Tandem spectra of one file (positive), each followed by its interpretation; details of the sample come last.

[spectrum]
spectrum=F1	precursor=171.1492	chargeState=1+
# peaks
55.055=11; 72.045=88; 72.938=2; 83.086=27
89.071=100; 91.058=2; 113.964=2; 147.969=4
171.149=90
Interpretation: Ion C9H19N2O+, likely [M+H]+ of C9H18N2O; structure open. tR 16.1 min.
Peak formulas, by exact mass: 171.149 C9H19N2O+ precursor; 89.071 C3H9N2O+ (C6H10 lost); 83.086 C6H11+ (C3H8N2O lost); 72.045 C3H6NO+ (C6H13N lost); 55.055 C4H7+ (C5H12N2O lost)
Possible structures for C9H18N2O [M+H]+ (probability): 3-Cyclohexyl-1,1-dimethylurea, CN(C)C(=O)NC1CCCCC1: 28%; not listed: 72%

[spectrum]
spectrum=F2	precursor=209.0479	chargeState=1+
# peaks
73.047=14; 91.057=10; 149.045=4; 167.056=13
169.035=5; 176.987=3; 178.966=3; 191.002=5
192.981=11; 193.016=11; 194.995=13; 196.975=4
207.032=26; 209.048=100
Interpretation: Reads as siloxane background ion. tR 16.1 min.

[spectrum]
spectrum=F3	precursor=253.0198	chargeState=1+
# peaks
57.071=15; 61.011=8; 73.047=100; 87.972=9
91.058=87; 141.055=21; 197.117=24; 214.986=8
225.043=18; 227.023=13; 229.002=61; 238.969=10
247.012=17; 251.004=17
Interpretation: Reads as iron adduct ion (FeC7H17O4S+). tR 16.1 min.

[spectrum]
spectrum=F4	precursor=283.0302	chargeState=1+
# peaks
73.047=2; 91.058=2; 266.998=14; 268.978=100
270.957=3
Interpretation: Reads as inorganic or metal-containing ion. tR 16.2 min.

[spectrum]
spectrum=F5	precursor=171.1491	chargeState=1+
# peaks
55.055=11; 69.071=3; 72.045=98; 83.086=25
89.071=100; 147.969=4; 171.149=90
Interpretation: Ion C9H19N2O+, likely [M+H]+ of C9H18N2O; structure open. tR 16.2 min.
Peak formulas, by exact mass: 171.149 C9H19N2O+ precursor; 89.071 C3H9N2O+ (C6H10 lost); 83.086 C6H11+ (C3H8N2O lost); 72.045 C3H6NO+ (C6H13N lost); 55.055 C4H7+ (C5H12N2O lost)
Possible structures for C9H18N2O [M+H]+ (probability): 3-Cyclohexyl-1,1-dimethylurea, CN(C)C(=O)NC1CCCCC1: 28%; not listed: 72%

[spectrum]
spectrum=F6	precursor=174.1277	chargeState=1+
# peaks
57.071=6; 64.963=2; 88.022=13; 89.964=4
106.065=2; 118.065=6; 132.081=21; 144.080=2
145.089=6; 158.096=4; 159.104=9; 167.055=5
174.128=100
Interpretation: Ion C12H16N+, likely [M+H]+ of C12H15N; structure open. tR 16.2 min.
Peak formulas, by exact mass: 174.128 C12H16N+ precursor; 145.089 C10H11N+•; 144.080 C10H10N+ (C2H6 lost); 132.081 C9H10N+ (C3H6 lost); 118.065 C8H8N+ (C4H8 lost); 106.065 C7H8N+ (C5H8 lost); 57.071 C4H9+ (C8H7N lost)
Possible structures for C12H15N [M+H]+ (probability): 2,2,4-Trimethyl-1,2-dihydroquinoline, CC1=CC(C)(C)Nc2ccccc21: 33%; 3-tert-butyl-1H-indole, CC(C)(C)c1c[nH]c2ccccc12: 6%; 2-tert-butyl-3H-indole, CC(C)(C)C1=Nc2ccccc2C1: 4%; not listed: 57%

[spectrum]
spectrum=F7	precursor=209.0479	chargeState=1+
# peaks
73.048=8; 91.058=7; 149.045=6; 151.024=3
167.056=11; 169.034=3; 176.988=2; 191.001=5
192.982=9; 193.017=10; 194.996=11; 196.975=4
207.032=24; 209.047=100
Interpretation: Reads as siloxane background ion. tR 16.2 min.

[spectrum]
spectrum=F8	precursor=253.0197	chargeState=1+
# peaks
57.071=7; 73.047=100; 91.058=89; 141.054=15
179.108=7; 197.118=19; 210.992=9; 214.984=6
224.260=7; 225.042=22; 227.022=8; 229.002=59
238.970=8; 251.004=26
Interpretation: Reads as iron adduct ion (FeC7H17O4S+). tR 16.2 min.

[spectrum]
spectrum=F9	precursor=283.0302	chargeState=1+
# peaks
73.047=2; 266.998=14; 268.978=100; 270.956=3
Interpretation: Reads as inorganic or metal-containing ion. tR 16.2 min.

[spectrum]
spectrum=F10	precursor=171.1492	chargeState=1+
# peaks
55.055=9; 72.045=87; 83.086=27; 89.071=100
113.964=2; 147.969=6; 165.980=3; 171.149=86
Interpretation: Ion C9H19N2O+, likely [M+H]+ of C9H18N2O; structure open. tR 16.3 min.
Peak formulas, by exact mass: 171.149 C9H19N2O+ precursor; 89.071 C3H9N2O+ (C6H10 lost); 83.086 C6H11+ (C3H8N2O lost); 72.045 C3H6NO+ (C6H13N lost); 55.055 C4H7+ (C5H12N2O lost)
Possible structures for C9H18N2O [M+H]+ (probability): 3-Cyclohexyl-1,1-dimethylurea, CN(C)C(=O)NC1CCCCC1: 28%; not listed: 72%

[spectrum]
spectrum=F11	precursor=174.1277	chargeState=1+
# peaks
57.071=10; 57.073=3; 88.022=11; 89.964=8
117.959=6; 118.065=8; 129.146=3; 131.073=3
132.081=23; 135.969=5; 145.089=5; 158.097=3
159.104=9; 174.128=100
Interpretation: Ion C12H16N+, likely [M+H]+ of C12H15N; structure open. tR 16.3 min.
Peak formulas, by exact mass: 174.128 C12H16N+ precursor; 159.104 C11H13N+•; 158.097 C11H12N+ (CH4 lost); 145.089 C10H11N+•; 132.081 C9H10N+ (C3H6 lost); 131.073 C9H9N+•; 118.065 C8H8N+ (C4H8 lost); 57.071 C4H9+ (C8H7N lost)
Possible structures for C12H15N [M+H]+ (probability): 2,2,4-Trimethyl-1,2-dihydroquinoline, CC1=CC(C)(C)Nc2ccccc21: 35%; 3-tert-butyl-1H-indole, CC(C)(C)c1c[nH]c2ccccc12: 6%; 2-tert-butyl-3H-indole, CC(C)(C)C1=Nc2ccccc2C1: 4%; not listed: 55%

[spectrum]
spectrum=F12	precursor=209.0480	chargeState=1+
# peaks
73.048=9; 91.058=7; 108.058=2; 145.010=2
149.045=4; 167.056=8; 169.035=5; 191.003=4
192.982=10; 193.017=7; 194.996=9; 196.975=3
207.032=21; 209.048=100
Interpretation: Reads as siloxane background ion. tR 16.3 min.

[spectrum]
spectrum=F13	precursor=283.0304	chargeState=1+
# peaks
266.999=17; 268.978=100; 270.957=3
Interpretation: Reads as inorganic or metal-containing ion. tR 16.3 min.

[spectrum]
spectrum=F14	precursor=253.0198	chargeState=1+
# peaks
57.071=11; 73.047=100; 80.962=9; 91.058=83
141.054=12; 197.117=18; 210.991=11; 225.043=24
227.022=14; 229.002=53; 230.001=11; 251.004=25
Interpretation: Reads as iron adduct ion (FeC7H17O4S+). tR 16.3 min.

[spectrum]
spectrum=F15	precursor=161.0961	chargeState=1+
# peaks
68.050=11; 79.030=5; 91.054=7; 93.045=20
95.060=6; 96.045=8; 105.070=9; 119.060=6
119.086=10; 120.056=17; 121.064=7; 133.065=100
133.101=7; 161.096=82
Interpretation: Best ion formula, uncertain: C11H13O+. tR 16.3 min.
Peak formulas, by exact mass: 161.096 C11H13O+ precursor; 133.101 C10H13+ (CO lost); 133.065 C9H9O+ (C2H4 lost); 119.086 C9H11+ (C2H2O lost); 105.070 C8H9+ (C3H4O lost); 91.054 C7H7+ (C4H6O lost)

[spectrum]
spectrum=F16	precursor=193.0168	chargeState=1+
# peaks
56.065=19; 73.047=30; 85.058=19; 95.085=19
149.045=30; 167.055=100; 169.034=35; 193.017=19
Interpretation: Reads as siloxane background ion. tR 16.4 min.

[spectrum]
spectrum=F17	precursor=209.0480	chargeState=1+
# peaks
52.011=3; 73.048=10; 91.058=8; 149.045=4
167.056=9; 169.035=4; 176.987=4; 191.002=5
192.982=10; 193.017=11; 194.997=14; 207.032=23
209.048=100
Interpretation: Reads as siloxane background ion. tR 16.4 min.

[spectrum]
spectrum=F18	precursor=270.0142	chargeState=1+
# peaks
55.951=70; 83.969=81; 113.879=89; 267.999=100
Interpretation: Reads as inorganic or metal-containing ion. tR 16.4 min.

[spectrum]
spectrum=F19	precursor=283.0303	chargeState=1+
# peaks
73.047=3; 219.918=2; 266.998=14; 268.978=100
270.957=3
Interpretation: Reads as inorganic or metal-containing ion. tR 16.4 min.

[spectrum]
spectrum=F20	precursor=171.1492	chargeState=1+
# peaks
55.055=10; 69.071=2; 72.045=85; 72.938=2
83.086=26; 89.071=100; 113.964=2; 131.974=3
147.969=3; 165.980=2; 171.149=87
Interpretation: Ion C9H19N2O+, likely [M+H]+ of C9H18N2O; structure open. tR 16.5 min.
Peak formulas, by exact mass: 171.149 C9H19N2O+ precursor; 89.071 C3H9N2O+ (C6H10 lost); 83.086 C6H11+ (C3H8N2O lost); 72.045 C3H6NO+ (C6H13N lost); 55.055 C4H7+ (C5H12N2O lost)
Possible structures for C9H18N2O [M+H]+ (probability): 3-Cyclohexyl-1,1-dimethylurea, CN(C)C(=O)NC1CCCCC1: 28%; not listed: 72%

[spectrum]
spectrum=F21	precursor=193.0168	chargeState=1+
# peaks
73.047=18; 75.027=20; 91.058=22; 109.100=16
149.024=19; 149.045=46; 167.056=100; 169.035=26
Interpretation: Reads as siloxane background ion. tR 16.5 min.

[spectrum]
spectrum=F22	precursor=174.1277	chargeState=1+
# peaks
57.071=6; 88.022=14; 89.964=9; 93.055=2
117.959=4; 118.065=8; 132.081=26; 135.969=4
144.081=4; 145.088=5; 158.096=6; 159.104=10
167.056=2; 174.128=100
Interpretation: Ion C12H16N+, likely [M+H]+ of C12H15N; structure open. tR 16.5 min.
Peak formulas, by exact mass: 174.128 C12H16N+ precursor; 159.104 C11H13N+•; 145.088 C10H11N+•; 144.081 C10H10N+ (C2H6 lost); 132.081 C9H10N+ (C3H6 lost); 118.065 C8H8N+ (C4H8 lost); 57.071 C4H9+ (C8H7N lost)
Possible structures for C12H15N [M+H]+ (probability): 2,2,4-Trimethyl-1,2-dihydroquinoline, CC1=CC(C)(C)Nc2ccccc21: 35%; 3-tert-butyl-1H-indole, CC(C)(C)c1c[nH]c2ccccc12: 6%; 2-tert-butyl-3H-indole, CC(C)(C)C1=Nc2ccccc2C1: 4%; not listed: 55%

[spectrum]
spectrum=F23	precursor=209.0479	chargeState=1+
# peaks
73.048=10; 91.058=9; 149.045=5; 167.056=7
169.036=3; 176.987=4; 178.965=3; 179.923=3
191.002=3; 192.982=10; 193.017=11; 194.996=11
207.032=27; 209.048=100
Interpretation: Reads as siloxane background ion. tR 16.5 min.

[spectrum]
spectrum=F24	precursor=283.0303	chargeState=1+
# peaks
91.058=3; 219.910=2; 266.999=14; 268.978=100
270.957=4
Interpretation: Reads as inorganic or metal-containing ion. tR 16.5 min.

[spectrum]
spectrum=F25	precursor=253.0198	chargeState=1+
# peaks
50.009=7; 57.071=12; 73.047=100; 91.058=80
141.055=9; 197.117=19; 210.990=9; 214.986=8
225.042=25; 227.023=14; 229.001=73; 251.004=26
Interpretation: Reads as iron adduct ion (FeC7H17O4S+). tR 16.5 min.

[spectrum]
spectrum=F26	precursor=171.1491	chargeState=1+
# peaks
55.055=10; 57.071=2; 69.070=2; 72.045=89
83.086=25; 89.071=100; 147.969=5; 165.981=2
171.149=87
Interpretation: Ion C9H19N2O+, likely [M+H]+ of C9H18N2O; structure open. tR 16.6 min.
Peak formulas, by exact mass: 171.149 C9H19N2O+ precursor; 89.071 C3H9N2O+ (C6H10 lost); 83.086 C6H11+ (C3H8N2O lost); 72.045 C3H6NO+ (C6H13N lost); 55.055 C4H7+ (C5H12N2O lost)
Possible structures for C9H18N2O [M+H]+ (probability): 3-Cyclohexyl-1,1-dimethylurea, CN(C)C(=O)NC1CCCCC1: 28%; not listed: 72%

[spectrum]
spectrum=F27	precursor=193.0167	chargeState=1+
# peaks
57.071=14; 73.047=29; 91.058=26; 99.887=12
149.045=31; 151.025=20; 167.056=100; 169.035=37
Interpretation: Reads as siloxane background ion. tR 16.6 min.

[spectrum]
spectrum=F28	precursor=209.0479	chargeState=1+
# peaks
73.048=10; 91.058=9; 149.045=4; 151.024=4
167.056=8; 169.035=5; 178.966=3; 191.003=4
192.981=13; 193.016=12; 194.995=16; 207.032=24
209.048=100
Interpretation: Reads as siloxane background ion. tR 16.6 min.

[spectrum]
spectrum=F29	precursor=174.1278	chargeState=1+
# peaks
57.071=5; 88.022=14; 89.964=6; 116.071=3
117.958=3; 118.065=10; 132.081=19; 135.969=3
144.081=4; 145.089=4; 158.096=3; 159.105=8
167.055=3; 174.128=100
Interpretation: [M+H]+ of C12H15N, probably 2,2,4-Trimethyl-1,2-dihydroquinoline, CC1=CC(C)(C)Nc2ccccc21. tR 16.6 min.
Peak formulas, by exact mass: 174.128 C12H16N+ precursor; 159.105 C11H13N+•; 158.096 C11H12N+ (CH4 lost); 145.089 C10H11N+•; 144.081 C10H10N+ (C2H6 lost); 132.081 C9H10N+ (C3H6 lost); 118.065 C8H8N+ (C4H8 lost); 57.071 C4H9+ (C8H7N lost)
Possible structures for C12H15N [M+H]+ (probability): 2,2,4-Trimethyl-1,2-dihydroquinoline, CC1=CC(C)(C)Nc2ccccc21: 80%; not listed: 20%

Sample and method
Instrument: Q Exactive HF
Run type: blank
Method: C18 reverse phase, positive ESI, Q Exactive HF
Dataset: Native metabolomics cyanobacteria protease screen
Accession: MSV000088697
